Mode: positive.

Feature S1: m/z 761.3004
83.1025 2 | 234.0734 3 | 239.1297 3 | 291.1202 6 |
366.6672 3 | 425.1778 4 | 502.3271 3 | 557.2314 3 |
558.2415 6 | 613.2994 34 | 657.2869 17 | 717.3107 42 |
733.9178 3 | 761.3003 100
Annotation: C36H50NaO16+; most likely C36H50O16 as [M+Na]+. No structure assigned. Estimated probability 0.87. RT = 3.3 min.
Peak formulas, by exact mass: 291.1202 C14H20NaO5+ | 425.1778 C19H30NaO9+ | 558.2415 C28H39NaO10+• | 657.2869 C33H46NaO12+ (C3H4O4 lost) | 717.3107 C35H50NaO14+ (CO2 lost) | 761.3003 precursor

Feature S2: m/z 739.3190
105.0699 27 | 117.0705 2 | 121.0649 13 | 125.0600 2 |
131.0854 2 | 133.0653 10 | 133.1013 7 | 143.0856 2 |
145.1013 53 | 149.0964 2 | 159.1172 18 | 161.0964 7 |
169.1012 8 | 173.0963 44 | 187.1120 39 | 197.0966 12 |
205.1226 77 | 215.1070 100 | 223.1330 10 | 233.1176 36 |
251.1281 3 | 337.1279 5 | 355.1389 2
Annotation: Tentative composition C36H51O16+. Another ion of the same compound would help confirm this. Estimated probability 0.88. RT = 3.5 min.
Peak formulas, by exact mass: 105.0699 C8H9+ | 121.0649 C8H9O+ | 133.0653 C9H9O+ | 133.1013 C10H13+ | 145.1013 C11H13+ | 159.1172 C12H15+ | 161.0964 C11H13O+ | 169.1012 C13H13+ | 173.0963 C12H13O+ | 187.1120 C13H15O+ | 197.0966 C14H13O+ | 205.1226 C13H17O2+ | 215.1070 C14H15O2+ | 223.1330 C13H19O3+ | 233.1176 C14H17O3+ | 337.1279 C17H21O7+

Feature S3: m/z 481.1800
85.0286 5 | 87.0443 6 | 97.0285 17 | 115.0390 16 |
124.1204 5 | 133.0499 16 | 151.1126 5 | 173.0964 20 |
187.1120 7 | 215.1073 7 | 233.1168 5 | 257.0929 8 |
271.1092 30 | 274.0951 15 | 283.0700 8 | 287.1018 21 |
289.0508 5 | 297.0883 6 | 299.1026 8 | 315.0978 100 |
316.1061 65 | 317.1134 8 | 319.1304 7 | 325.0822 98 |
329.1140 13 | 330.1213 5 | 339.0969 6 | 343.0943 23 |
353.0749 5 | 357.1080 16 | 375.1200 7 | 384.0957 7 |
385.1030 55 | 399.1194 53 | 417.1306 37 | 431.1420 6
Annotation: Small ions: 151.1126 C10H15O+, 115.0390 C5H7O3+, 97.0285 C5H5O2+, 87.0443 C4H7O2+. No formula scored well. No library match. RT = 3.3 min

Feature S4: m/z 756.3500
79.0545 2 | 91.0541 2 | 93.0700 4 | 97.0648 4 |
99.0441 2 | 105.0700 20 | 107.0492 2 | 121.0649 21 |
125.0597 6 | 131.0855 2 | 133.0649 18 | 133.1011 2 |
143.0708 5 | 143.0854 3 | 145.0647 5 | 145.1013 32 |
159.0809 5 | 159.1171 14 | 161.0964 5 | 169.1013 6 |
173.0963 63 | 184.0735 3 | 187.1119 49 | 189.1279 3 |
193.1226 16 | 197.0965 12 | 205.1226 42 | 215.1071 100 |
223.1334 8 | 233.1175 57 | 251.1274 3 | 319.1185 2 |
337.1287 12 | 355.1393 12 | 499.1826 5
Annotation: Tentative composition C36H54NO16+. Estimated probability 0.57. RT = 3.3 min.
Peak formulas, by exact mass: 97.0648 C6H9O+ | 105.0700 C8H9+ | 121.0649 C8H9O+ | 125.0597 C7H9O2+ | 133.0649 C9H9O+ | 143.0708 C7H11O3+ | 145.0647 C10H9O+ | 145.1013 C11H13+ | 159.0809 C11H11O+ | 159.1171 C12H15+ | 161.0964 C11H13O+ | 169.1013 C13H13+ | 173.0963 C12H13O+ | 187.1119 C13H15O+ | 193.1226 C12H17O2+ | 197.0965 C14H13O+ | 205.1226 C13H17O2+ | 215.1071 C14H15O2+ | 223.1334 C13H19O3+ | 233.1175 C14H17O3+ | 337.1287 C17H21O7+ | 355.1393 C17H23O8+ | 499.1826 C23H31O12+

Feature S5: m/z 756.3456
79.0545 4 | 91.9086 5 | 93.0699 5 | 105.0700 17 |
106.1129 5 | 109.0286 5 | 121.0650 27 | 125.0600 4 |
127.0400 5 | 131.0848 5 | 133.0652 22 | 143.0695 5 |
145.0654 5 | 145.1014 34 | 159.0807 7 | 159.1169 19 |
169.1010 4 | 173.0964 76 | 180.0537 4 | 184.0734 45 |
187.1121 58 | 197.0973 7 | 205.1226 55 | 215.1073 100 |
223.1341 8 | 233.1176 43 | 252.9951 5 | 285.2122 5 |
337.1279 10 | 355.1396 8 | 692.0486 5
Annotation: Ranked ion formulas (unconfirmed): C36H54NO16+ 0.69. If right, neutral C36H50O16, [M+NH4]+. If C36H54NO16+: assigned ions: 355.1396 C17H23O8+, 337.1279 C17H21O7+, 233.1176 C14H17O3+, 223.1341 C13H19O3+, 215.1073 C14H15O2+, 205.1226 C13H17O2+, 197.0973 C14H13O+, 187.1121 C13H15O+, 173.0964 C12H13O+, 169.1010 C13H13+, 159.1169 C12H15+, 159.0807 C11H11O+, 145.1014 C11H13+, 145.0654 C10H9O+, 143.0695 C7H11O3+, 133.0652 C9H9O+, 131.0848 C10H11+, 127.0400 C6H7O3+, 121.0650 C8H9O+, 109.0286 C6H5O2+, 105.0700 C8H9+, 93.0699 C7H9+, 79.0545 C6H7+. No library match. RT = 3.4 min

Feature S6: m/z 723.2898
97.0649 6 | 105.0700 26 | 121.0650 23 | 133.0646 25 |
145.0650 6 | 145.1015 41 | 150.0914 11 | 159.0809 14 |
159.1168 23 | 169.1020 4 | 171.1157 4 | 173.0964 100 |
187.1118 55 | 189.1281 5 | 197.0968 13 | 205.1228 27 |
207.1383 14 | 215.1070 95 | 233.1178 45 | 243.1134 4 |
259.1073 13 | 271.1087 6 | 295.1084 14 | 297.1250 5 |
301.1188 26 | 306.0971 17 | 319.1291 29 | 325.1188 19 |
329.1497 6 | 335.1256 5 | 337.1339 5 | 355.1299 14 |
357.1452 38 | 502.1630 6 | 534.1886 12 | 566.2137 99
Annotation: Small ions: 159.1168 C12H15+, 150.0914 C9H12NO+, 145.1015 C11H13+, 121.0650 C8H9O+, 105.0700 C8H9+, 97.0649 C6H9O+. No formula scored well. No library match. RT = 3.5 min

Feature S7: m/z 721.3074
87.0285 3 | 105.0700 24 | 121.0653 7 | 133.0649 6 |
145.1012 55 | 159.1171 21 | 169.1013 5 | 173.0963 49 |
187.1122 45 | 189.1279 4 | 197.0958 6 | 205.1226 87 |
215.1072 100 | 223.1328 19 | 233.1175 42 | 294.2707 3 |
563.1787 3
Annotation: Ranked ion formulas (unconfirmed): C36H49O15+ 0.83. If right, neutral C36H48O15, [M+H]+. If C36H49O15+: assigned ions: 233.1175 C14H17O3+, 223.1328 C13H19O3+, 215.1072 C14H15O2+, 205.1226 C13H17O2+, 197.0958 C14H13O+, 187.1122 C13H15O+, 173.0963 C12H13O+, 169.1013 C13H13+, 159.1171 C12H15+, 145.1012 C11H13+, 133.0649 C9H9O+, 121.0653 C8H9O+, 105.0700 C8H9+. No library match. RT = 3.5 min

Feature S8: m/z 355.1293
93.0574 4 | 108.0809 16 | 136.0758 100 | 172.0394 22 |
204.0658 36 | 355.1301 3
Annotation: Ranked ion formulas (unconfirmed): C19H19N2O5+ 0.89. If right, neutral C19H18N2O5, [M+H]+. If C19H19N2O5+: assigned ions: 204.0658 C11H10NO3+, 172.0394 C10H6NO2+, 136.0758 C8H10NO+, 108.0809 C7H10N+. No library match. RT = 3.4 min

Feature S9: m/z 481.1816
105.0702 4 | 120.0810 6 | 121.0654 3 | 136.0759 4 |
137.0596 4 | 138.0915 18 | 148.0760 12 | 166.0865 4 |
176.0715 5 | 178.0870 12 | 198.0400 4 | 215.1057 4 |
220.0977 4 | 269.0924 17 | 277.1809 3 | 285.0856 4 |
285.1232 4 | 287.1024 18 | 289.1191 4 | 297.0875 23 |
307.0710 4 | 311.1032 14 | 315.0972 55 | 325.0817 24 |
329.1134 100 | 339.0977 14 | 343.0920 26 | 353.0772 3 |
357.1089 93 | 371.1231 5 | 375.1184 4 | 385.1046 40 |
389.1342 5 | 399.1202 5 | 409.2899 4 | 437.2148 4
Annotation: Small ions: 138.0915 C8H12NO+, 120.0810 C8H10N+. No formula scored well. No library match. RT = 3.5 min

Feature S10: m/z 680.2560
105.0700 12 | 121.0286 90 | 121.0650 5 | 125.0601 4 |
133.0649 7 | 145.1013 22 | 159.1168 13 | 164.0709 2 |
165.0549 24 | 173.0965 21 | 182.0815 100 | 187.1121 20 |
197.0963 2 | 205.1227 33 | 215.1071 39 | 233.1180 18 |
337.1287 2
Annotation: Ranked ion formulas (unconfirmed): C32H42NO15+ 0.75. If right, neutral C32H38O15, [M+NH4]+. If C32H42NO15+: assigned ions: 233.1180 C14H17O3+, 215.1071 C14H15O2+, 205.1227 C13H17O2+, 187.1121 C13H15O+, 182.0815 C9H12NO3+, 173.0965 C12H13O+, 165.0549 C9H9O3+, 159.1168 C12H15+, 145.1013 C11H13+, 133.0649 C9H9O+, 125.0601 C7H9O2+, 121.0650 C8H9O+, 121.0286 C7H5O2+, 105.0700 C8H9+. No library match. RT = 3.3 min

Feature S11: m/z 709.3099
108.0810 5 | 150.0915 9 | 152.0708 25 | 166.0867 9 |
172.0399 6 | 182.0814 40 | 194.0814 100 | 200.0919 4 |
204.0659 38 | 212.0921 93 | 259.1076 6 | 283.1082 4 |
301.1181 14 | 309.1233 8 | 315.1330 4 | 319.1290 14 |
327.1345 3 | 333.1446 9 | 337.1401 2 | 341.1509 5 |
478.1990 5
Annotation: Small ions: 152.0708 C8H10NO2+, 150.0915 C9H12NO+. No formula scored well. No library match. RT = 3.4 min

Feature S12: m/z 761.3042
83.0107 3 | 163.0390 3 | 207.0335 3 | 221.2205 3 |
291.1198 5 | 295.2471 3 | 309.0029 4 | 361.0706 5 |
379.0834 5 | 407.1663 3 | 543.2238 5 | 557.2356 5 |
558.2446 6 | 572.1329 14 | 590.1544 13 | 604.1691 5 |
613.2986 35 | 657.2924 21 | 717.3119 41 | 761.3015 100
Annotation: C36H50NaO16+; most likely C36H50O16 as [M+Na]+. No structure assigned. Estimated probability 0.84. RT = 3.4 min.
Peak formulas, by exact mass: 83.0107 C2H4NaO2+ | 163.0390 C9H7O3+ | 291.1198 C14H20NaO5+ | 361.0706 C21H13O6+ | 543.2238 C29H35O10+ | 557.2356 C28H38NaO10+ | 572.1329 C22H29NaO16+• | 657.2924 C35H45O12+ (CH5NaO4 lost) | 717.3119 C35H50NaO14+ (CO2 lost) | 761.3015 precursor

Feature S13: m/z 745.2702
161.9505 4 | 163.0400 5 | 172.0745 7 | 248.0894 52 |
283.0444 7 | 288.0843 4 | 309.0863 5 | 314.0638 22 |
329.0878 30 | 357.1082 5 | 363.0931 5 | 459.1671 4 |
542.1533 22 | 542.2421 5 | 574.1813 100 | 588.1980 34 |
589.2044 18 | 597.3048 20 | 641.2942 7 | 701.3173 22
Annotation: Tentative composition C36H42N4NaO12+. Another ion of the same compound would help confirm this. Estimated probability 0.79. RT = 3.5 min.
Peak formulas, by exact mass: 163.0400 C9H7O3+ | 248.0894 C11H15NNaO4+ | 357.1082 C18H17N2O6+ | 542.1533 C27H25N3NaO8+

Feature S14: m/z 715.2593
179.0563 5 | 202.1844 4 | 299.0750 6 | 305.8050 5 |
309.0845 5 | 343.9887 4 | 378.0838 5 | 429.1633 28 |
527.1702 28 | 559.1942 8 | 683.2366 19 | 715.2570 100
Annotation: Tentative composition C35H40N4NaO11+. Estimated probability 0.50. RT = 3.4 min.
Peak formulas, by exact mass: 179.0563 C7H7N4O2+ | 683.2366 C34H36N4NaO10+ (CH4O lost) | 715.2570 precursor

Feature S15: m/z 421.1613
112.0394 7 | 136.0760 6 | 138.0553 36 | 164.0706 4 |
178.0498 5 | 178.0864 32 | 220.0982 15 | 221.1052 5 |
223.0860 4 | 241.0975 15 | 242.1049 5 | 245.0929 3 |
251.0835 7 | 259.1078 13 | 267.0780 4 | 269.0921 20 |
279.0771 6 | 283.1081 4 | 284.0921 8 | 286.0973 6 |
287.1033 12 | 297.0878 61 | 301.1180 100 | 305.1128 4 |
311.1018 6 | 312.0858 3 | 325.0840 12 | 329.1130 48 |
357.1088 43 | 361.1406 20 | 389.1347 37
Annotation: Reads as metal adduct ion. Estimated probability 0.59. RT = 3.3 min

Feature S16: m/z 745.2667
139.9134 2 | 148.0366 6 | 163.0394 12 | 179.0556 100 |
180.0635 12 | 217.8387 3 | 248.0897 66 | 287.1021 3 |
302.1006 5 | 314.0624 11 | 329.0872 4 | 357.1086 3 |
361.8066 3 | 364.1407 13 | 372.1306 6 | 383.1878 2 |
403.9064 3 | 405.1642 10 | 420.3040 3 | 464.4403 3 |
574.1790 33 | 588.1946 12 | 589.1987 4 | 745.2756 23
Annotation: Ranked ion formulas (unconfirmed): C32H45N2O18+ 0.10. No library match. RT = 3.3 min

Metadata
Sample origin: Cucumis melo (melon)
Acquired on: Q Exactive
Study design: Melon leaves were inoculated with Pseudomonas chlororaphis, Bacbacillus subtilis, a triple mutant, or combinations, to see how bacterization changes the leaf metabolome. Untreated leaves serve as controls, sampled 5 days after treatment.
Treatment: Bacillus subtilis triple mutant alone
Material: leaves
Time: 5 days
Data set: bacterized leaves
